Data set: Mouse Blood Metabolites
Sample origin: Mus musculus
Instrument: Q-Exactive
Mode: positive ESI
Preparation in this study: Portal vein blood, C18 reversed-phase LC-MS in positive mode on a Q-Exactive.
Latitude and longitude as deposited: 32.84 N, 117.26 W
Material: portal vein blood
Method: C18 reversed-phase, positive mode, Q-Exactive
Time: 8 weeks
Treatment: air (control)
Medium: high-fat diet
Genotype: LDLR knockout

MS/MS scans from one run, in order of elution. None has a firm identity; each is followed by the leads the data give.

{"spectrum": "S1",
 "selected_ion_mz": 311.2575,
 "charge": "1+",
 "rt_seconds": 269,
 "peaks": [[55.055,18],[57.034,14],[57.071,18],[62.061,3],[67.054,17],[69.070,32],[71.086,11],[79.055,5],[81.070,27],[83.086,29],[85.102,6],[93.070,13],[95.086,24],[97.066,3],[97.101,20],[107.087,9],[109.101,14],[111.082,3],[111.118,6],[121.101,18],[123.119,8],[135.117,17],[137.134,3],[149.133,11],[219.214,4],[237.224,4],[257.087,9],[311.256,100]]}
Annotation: Tentatively the lipid MG 16:1 (C19H36O4, [M+H-H2O]+).
Peaks: 311.256 precursor; 149.133 C11H17+; 135.117 C10H15+; 121.101 C9H13+; 111.118 C8H15+; 109.101 C8H13+; 97.101 C7H13+; 97.066 C6H9O+; 95.086 C7H11+; 93.070 C7H9+; 85.102 C6H13+; 83.086 C6H11+; 81.070 C6H9+; 79.055 C6H7+; 71.086 C5H11+; 69.070 C5H9+; 67.054 C5H7+; 57.071 C4H9+; 57.034 C3H5O+; 55.055 C4H7+

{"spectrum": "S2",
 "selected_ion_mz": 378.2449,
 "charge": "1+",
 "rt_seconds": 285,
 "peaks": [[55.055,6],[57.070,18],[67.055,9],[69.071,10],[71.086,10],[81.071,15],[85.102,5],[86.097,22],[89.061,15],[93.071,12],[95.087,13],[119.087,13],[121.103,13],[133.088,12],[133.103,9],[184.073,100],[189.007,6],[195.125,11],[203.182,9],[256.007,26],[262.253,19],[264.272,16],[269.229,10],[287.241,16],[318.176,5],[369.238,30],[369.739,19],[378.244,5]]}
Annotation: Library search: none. No confident formula. Fragments with one fitting formula: 95.087 C7H11+, 93.071 C7H9+, 89.061 C4H9O2+, 86.097 C5H12N+, 85.102 C6H13+, 81.071 C6H9+, 71.086 C5H11+, 69.071 C5H9+, 67.055 C5H7+, 57.070 C4H9+, 55.055 C4H7+.

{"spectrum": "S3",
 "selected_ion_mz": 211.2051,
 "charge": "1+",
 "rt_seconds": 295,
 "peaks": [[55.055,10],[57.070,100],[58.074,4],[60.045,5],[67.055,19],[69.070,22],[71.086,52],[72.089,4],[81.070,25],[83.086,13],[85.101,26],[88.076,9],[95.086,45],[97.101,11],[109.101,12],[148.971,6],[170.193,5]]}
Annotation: Tentatively Myristic acid, CCCCCCCCCCCCCC(=O)O or a related isomer (C14H28O2, [M+H-H2O]+). Class: Fatty Acyls.
Structure candidates for C14H28O2 [M+H-H2O]+, most likely first: Myristic acid, CCCCCCCCCCCCCC(=O)O (59%); 2-hydroxytetradecan-5-one, CCCCCCCCCC(=O)CCC(C)O (8%); 1-hydroxytetradecan-4-one, CCCCCCCCCCC(=O)CCCO (5%); other (28%)
Peaks: 109.101 C8H13+; 97.101 C7H13+; 95.086 C7H11+; 85.101 C6H13+; 83.086 C6H11+; 81.070 C6H9+; 71.086 C5H11+; 69.070 C5H9+; 67.055 C5H7+; 57.070 C4H9+; 55.055 C4H7+

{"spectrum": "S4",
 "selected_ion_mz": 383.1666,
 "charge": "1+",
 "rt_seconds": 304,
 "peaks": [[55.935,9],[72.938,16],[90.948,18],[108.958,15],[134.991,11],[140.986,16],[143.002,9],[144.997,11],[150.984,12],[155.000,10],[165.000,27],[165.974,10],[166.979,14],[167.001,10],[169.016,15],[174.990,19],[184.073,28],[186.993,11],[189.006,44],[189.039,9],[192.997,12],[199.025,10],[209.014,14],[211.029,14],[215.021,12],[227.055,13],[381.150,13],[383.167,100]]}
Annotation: Probably not a sample metabolite as such: iron adduct ion, FeC14H35N2O4S+. This scan alone may not settle the call.

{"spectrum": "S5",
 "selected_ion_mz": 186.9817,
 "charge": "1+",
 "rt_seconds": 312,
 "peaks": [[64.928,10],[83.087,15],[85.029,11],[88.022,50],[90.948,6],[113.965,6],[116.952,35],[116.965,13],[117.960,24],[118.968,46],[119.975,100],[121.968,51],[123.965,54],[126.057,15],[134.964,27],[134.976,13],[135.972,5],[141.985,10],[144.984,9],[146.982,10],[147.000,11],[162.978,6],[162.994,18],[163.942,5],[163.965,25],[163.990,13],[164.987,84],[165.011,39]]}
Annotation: Reads as inorganic or metal-containing ion.

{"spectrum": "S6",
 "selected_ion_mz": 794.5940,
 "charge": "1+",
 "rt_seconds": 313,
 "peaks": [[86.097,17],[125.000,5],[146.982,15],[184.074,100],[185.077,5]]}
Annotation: Tentatively the lipid PC O-34:1;O3 (C42H84NO10P, [M+H]+).
Peaks: 184.074 C5H15NO4P+; 125.000 C2H6O4P+; 86.097 C5H12N+

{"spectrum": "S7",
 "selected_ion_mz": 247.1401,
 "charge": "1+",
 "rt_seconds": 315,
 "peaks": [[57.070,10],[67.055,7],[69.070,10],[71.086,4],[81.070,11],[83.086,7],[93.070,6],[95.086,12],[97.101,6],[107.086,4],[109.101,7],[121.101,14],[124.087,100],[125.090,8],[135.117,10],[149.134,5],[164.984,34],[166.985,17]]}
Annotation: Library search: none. No confident formula. Fragments with one fitting formula: 135.117 C10H15+, 121.101 C9H13+, 109.101 C8H13+, 97.101 C7H13+, 95.086 C7H11+, 93.070 C7H9+, 83.086 C6H11+, 81.070 C6H9+, 69.070 C5H9+, 67.055 C5H7+, 57.070 C4H9+.

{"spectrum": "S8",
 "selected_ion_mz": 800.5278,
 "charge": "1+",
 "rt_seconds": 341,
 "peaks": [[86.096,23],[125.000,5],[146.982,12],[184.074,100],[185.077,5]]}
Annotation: Best ion formula, uncertain: C44H76NNaO8P+. Class: Glycerophospholipids.
Peaks: 146.982 C2H5NaO4P+; 86.096 C5H12N+

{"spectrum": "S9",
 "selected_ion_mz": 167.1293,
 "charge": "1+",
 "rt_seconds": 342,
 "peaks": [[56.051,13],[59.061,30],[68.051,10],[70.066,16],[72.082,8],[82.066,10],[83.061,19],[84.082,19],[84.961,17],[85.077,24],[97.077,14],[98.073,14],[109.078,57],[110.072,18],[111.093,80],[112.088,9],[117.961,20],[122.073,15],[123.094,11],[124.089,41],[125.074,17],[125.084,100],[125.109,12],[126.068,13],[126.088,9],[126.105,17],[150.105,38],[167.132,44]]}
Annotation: Composition C8H15N4+; not identified further. This scan alone may not settle the call. Much of the strong signal is not assigned to this ion.

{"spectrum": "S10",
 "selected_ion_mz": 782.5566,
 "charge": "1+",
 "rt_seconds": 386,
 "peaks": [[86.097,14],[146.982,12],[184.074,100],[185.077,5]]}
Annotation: Tentatively the lipid PC 36:5 (C44H78NO8P, [M+H]+). The selected precursor is its M+2 isotope peak.

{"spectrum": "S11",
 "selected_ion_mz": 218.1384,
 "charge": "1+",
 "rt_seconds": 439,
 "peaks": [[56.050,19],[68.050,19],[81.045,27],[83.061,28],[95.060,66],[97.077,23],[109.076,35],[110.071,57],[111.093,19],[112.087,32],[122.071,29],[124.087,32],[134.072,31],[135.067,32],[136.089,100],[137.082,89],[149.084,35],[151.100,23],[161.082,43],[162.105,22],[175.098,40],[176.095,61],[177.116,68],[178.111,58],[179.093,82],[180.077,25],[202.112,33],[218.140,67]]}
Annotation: Best ion formula, uncertain: C11H16N5+. This scan alone may not settle the call.

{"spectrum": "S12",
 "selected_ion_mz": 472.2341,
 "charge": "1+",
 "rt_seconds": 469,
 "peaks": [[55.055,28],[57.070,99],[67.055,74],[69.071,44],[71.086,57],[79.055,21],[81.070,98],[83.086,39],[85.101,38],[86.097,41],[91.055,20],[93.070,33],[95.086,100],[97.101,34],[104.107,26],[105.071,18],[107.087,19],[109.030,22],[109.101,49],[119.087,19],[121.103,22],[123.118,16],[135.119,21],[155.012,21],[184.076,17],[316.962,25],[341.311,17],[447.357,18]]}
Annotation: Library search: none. No confident formula. Fragments with one fitting formula: 109.101 C8H13+, 105.071 C8H9+, 104.107 C5H14NO+, 97.101 C7H13+, 95.086 C7H11+, 93.070 C7H9+, 91.055 C7H7+, 86.097 C5H12N+, 85.101 C6H13+, 83.086 C6H11+, 81.070 C6H9+, 79.055 C6H7+, 71.086 C5H11+, 69.071 C5H9+, 67.055 C5H7+, 57.070 C4H9+, 55.055 C4H7+.
